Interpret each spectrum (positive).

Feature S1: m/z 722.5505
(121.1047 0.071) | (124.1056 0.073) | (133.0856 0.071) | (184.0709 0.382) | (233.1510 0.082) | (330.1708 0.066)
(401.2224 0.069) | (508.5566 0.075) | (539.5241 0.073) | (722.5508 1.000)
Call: Low-mass fragments fit 133.0856 C6H13O3+. Commonly read as 133.0856 (polyethylene glycol unit), though other structures fit. RT 7.6 min.

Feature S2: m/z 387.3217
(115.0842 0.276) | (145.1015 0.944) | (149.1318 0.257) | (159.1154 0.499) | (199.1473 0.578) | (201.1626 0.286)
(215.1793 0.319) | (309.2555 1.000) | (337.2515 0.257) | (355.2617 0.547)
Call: Low-mass fragments fit 149.1318 C11H17+. RT 3.0 min.

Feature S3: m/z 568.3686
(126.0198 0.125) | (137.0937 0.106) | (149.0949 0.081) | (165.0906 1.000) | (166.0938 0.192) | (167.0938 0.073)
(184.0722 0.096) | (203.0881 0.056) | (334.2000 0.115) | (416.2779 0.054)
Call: Tentative composition C31H54NO6S+. A better scan would help confirm this. RT 4.3 min.
Annotated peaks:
  416.2779: C25H38NO4+
  334.2000: C19H28NO4+
  203.0881: C13H15S+
  165.0906: C10H13O2+
  149.0949: C10H13O+

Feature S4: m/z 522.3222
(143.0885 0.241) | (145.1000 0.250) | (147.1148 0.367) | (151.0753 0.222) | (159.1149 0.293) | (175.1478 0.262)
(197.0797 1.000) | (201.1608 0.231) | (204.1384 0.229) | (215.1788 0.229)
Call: Low-mass fragments fit 151.0753 C9H11O2+, 145.1000 C11H13+. RT 2.8 min.

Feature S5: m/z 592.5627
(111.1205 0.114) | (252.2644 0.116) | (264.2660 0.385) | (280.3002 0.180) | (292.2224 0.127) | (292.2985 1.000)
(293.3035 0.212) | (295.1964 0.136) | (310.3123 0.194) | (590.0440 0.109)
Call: Likely the lipid Cer 38:2;O2 (C38H73NO3, [M+H]+). RT 7.7 min.

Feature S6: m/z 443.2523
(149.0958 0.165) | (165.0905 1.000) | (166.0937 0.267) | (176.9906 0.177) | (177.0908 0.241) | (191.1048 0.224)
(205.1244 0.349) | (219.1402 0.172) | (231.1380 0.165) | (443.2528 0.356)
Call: Low-mass fragments fit 149.0958 C10H13O+. RT 5.8 min.

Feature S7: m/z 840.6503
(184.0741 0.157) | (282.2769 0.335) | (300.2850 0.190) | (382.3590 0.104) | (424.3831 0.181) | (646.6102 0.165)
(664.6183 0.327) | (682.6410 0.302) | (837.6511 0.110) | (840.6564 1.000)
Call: Neutral losses: C6H8O6 to 664.6183. RT 7.0 min.

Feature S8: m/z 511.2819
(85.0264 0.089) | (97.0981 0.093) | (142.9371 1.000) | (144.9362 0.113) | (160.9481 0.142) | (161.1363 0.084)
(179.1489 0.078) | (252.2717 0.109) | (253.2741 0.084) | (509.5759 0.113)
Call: Unknown. RT 6.9 min.

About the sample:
Sample origin: Mus musculus
Mass spectrometer: impact
Sample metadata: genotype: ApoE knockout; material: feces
Project: ApoE-Knockout Mice Hypoxia Antibiotics
Tags: Fecal, Mouse, Hypoxia
MassIVE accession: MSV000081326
